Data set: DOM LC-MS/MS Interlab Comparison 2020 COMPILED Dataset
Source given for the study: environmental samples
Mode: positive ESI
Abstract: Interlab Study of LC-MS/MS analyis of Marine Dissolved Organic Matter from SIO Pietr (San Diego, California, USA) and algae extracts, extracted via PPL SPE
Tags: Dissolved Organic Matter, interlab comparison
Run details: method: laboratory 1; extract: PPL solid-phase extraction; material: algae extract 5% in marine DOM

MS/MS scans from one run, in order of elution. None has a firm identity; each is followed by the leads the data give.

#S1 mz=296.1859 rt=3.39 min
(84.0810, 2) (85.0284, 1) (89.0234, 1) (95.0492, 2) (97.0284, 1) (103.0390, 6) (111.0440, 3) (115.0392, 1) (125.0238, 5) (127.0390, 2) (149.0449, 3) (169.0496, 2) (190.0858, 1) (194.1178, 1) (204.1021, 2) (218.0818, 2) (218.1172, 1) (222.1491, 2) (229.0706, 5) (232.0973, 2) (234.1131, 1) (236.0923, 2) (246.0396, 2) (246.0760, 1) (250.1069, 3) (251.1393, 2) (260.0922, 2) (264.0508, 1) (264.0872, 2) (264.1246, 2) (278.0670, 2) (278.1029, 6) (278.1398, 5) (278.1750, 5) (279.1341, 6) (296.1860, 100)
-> Tentative composition C16H26NO4+.

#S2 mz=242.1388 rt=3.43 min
(80.0497, 4)[C5H6N+] (88.0394, 8)[C3H6NO2+] (95.0856, 13)[C7H11+] (122.0965, 100)[C8H12N+] (123.0804, 3) (126.0551, 4) (150.0914, 10)[C9H12NO+] (168.1020, 7)[C9H14NO2+] (170.0712, 5) (182.1177, 88)[C10H16NO2+] (210.1123, 3) (224.0917, 4) (242.1379, 64)[C12H20NO4+ (precursor)]
-> [M+H]+ of C12H19NO4; best candidate, uncertain: C=C(C)C1CNC(C(=O)OC)C1CC(=O)OC. Likely class: Carboxylic acids and derivatives.
Candidates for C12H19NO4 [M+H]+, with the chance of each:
C=C(C)C1CNC(C(=O)OC)C1CC(=O)OC: 0.63
other: 0.37

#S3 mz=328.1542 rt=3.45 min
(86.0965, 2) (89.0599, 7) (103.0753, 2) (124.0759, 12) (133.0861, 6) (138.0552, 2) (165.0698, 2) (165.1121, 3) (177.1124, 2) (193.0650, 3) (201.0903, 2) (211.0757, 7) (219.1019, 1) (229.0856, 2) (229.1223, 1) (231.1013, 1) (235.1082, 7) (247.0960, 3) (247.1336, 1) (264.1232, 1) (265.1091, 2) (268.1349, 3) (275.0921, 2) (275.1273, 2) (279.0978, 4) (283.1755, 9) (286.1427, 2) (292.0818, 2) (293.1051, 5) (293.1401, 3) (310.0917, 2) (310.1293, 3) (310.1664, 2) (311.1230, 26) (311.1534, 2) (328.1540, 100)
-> Tentative composition C19H22NO4+.

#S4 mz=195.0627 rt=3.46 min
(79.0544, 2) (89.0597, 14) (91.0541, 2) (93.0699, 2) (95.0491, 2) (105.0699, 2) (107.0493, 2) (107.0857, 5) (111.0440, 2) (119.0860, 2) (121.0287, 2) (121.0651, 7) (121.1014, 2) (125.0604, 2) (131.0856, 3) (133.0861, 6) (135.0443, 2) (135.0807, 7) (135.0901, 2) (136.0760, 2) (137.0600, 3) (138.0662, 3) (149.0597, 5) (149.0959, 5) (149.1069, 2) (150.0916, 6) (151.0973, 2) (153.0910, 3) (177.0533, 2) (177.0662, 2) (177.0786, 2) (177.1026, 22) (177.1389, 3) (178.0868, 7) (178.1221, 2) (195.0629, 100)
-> C8H12NaO4+; most likely C8H12O4 as [M+Na]+. No structure assigned.

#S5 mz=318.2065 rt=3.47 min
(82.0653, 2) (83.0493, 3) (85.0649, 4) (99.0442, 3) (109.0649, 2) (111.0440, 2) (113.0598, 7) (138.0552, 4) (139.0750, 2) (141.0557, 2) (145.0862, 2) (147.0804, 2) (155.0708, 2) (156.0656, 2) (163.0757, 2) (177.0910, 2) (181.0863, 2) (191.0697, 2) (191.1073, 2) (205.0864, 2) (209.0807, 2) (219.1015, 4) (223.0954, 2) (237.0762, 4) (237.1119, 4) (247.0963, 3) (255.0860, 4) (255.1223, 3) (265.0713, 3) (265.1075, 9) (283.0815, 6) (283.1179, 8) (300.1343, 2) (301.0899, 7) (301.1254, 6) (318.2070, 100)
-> Tentative composition C19H28NO3+.

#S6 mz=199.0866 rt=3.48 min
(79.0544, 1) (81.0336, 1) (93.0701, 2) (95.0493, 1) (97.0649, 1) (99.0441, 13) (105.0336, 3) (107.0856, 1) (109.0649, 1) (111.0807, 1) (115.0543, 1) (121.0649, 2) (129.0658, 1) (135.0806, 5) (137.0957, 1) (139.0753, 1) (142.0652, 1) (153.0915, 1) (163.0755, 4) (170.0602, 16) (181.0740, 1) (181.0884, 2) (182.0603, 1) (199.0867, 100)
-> C12H11N2O+; most likely C12H10N2O as [M+H]+. No structure assigned.

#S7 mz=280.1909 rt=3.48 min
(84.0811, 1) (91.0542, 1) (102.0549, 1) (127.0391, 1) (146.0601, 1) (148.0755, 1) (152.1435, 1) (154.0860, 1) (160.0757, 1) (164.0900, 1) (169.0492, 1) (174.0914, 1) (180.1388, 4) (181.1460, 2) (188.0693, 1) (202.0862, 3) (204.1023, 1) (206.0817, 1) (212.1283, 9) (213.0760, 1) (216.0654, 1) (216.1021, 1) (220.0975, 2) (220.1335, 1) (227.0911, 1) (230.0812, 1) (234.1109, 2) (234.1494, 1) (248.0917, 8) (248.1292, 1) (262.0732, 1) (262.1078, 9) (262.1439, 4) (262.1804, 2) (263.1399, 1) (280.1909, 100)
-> Tentative composition C16H26NO3+.

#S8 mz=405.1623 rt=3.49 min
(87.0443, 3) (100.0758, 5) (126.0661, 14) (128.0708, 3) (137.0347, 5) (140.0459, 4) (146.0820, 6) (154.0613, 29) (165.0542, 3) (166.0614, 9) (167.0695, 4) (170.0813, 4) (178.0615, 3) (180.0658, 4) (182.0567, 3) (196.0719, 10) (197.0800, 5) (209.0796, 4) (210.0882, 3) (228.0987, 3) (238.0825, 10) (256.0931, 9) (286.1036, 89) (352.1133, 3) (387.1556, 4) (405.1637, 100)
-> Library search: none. Candidate ion formulas, none certain: C15H25N4O9+ 0.23. Low-mass fragments fit 170.0813 C8H12NO3+, 154.0613 C6H8N3O2+, 126.0661 C5H8N3O+, 100.0758 C5H10NO+.

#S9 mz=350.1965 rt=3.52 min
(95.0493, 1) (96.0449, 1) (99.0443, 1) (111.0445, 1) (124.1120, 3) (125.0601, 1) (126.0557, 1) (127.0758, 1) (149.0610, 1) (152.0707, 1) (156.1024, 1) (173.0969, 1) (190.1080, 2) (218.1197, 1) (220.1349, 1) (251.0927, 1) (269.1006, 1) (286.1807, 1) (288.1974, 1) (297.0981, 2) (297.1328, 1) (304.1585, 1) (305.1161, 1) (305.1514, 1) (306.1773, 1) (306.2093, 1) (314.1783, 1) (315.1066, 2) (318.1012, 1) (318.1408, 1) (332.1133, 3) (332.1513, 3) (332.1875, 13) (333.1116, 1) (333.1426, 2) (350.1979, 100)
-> Tentative composition C19H28NO5+.

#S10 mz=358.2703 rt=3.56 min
(96.0810, 6)[C6H10N+] (100.1119, 3)[C6H14N+] (114.0915, 33)[C6H12NO+] (119.0851, 4)[C9H11+] (132.1020, 10)[C6H14NO2+] (149.0596, 3)[C9H9O2+] (173.0959, 5)[C12H13O+] (189.0901, 4) (203.0693, 3) (203.1061, 4) (209.1643, 7)[C12H21N2O+] (215.1060, 4) (217.0859, 5) (227.1758, 13)[C12H23N2O2+] (228.1597, 35)[C12H22NO3+] (231.1020, 6) (245.0803, 3) (245.1862, 26)[C12H25N2O3+] (249.1115, 4) (259.0962, 7) (277.1064, 11) (287.0901, 5) (287.1251, 3) (295.1174, 8) (305.1011, 15) (305.1373, 4) (322.2473, 3) (323.0757, 6) (323.1124, 24) (323.1491, 6) (340.1004, 4) (340.1371, 4) (340.2584, 6) (341.1230, 16) (341.2439, 15)[C18H33N2O4+] (358.2687, 100)[C18H36N3O4+ (precursor)]
-> [M+H]+ of C18H35N3O4; best candidate, uncertain: 6-[6-(6-aminohexanoylamino)hexanoylamino]hexanoic acid, NCCCCCC(=O)NCCCCCC(=O)NCCCCCC(=O)O.
Candidates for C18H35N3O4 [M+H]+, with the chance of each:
6-[6-(6-aminohexanoylamino)hexanoylamino]hexanoic acid, NCCCCCC(=O)NCCCCCC(=O)NCCCCCC(=O)O: 0.52
other: 0.48

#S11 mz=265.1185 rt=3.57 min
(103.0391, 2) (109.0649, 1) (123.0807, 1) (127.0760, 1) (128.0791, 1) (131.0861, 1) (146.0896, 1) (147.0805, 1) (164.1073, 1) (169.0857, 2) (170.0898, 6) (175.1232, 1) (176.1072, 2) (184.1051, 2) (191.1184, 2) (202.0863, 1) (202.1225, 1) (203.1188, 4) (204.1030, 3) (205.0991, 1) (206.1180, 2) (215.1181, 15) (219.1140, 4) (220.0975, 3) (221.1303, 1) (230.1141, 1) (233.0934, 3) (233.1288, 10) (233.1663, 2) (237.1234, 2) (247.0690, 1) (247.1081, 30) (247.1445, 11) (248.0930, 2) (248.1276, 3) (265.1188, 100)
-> Composition C13H17N2O4+; not identified further.

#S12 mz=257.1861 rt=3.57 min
(84.0447, 3) (100.1122, 100)[C6H14N+] (128.0707, 5)[C6H10NO2+] (130.0864, 19)[C6H12NO2+] (198.1127, 8)[C10H16NO3+] (257.1873, 11)[C13H25N2O3+ (precursor)]
-> C13H25N2O3+; most likely C13H24N2O3 as [M+H]+. No structure assigned.
Candidates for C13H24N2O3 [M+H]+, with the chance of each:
CCC(C)C(NC)C(=O)N1CCCC1C(=O)OC (in silico): 0.12
other: 0.88

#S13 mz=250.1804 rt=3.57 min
(91.0544, 42)[C7H7+] (158.1178, 20)[C8H16NO2+] (169.0862, 3) (190.0865, 2) (204.1014, 2) (215.0920, 2) (232.0957, 3) (232.1339, 3) (250.1805, 100)[C15H24NO2+ (precursor)]
-> C15H24NO2+; most likely C15H24NO2 as [M]+. No structure assigned.
Candidates, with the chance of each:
C[N+](C)(CCCCCC(=O)O)Cc1ccccc1 as [M]+ (in silico): 0.21
8-(benzylamino)octanoic acid, O=C(O)CCCCCCCNCc1ccccc1 as [M+H]+: 0.03
other: 0.76

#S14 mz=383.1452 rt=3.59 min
(99.0442, 9)[C5H7O2+] (105.0705, 7)[C8H9+] (138.0551, 8)[C7H8NO2+] (152.0709, 7)[C8H10NO2+] (157.1008, 7)[C12H13+] (183.1163, 7)[C14H15+] (185.0953, 7)[C13H13O+] (201.0910, 10)[C13H13O2+] (215.1051, 8) (217.0860, 7)[C13H13O3+] (231.1017, 7)[C14H15O3+] (241.0877, 7) (259.0993, 7) (274.1079, 19)[C15H16NO4+] (276.1251, 7) (287.1017, 9) (291.0973, 12)[C14H15N2O5+] (301.1094, 8) (305.1116, 15)[C12H19NO8+•] (319.0895, 10) (319.1253, 14) (320.1118, 22) (321.1461, 9) (323.1244, 17)[C15H19N2O6+] (329.1043, 7) (330.0983, 20)[C17H16NO6+] (333.1078, 12)[C16H17N2O6+] (337.1398, 14)[C16H21N2O6+] (347.1212, 12) (348.1090, 42)[C17H18NO7+] (351.1194, 48)[C16H19N2O7+] (351.1563, 7) (365.1344, 55)[C17H21N2O7+] (366.1168, 32) (366.1590, 14) (383.1437, 100)[C17H23N2O8+ (precursor)]
-> C17H23N2O8+; most likely C17H22N2O8 as [M+H]+. No structure assigned. This scan alone may not settle the call.

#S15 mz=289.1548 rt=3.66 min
(86.0966, 7)[C5H12N+] (116.0707, 3) (144.0656, 7)[C6H10NO3+] (176.0919, 18) (229.1342, 10)[C14H17N2O+] (257.1287, 100)[C15H17N2O2+] (271.1082, 11) (289.1551, 37)[C16H21N2O3+ (precursor)]
-> [M+H]+ of C16H20N2O3; best candidate, uncertain: COC(=O)c1ccc(C)cc1C1=NC(C)(C(C)C)C(=O)N1.
Candidates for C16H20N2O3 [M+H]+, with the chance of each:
COC(=O)c1ccc(C)cc1C1=NC(C)(C(C)C)C(=O)N1: 0.60
Imazamethabenz methyl (meta), COC(=O)c1cc(C)ccc1C1=NC(C)(C(C)C)C(=O)N1: 0.16
Rollipyrrole, C=CC1=C(C)C(=O)NC1(C=C1NC(=O)C(CC)=C1C)OC: 0.06
CCC1=C(C)C(=O)NC1=Cc1[nH]c(C)c(C(=O)OC)c1C: 0.04
other: 0.14

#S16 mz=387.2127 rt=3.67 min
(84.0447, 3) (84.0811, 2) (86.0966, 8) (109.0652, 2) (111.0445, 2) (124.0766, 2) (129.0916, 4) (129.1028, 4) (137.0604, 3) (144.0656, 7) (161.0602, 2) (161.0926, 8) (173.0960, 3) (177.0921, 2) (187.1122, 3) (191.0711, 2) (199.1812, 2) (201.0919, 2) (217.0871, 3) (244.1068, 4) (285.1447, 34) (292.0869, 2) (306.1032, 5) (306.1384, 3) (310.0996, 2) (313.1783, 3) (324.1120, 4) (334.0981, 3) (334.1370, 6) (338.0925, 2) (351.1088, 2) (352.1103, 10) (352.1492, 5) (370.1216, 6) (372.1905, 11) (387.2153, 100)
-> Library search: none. Candidate ion formulas, none certain: C18H31N2O7+ 0.23. Low-mass fragments fit 161.0926 C6H13N2O3+, 144.0656 C6H10NO3+, 129.1028 C6H13N2O+, 129.0916 C7H13O2+, 111.0445 C6H7O2+, 109.0652 C7H9O+, 86.0966 C5H12N+, 84.0811 C5H10N+, 84.0447 C4H6NO+. Possible markers: 86.0966 (leucine or isoleucine immonium).
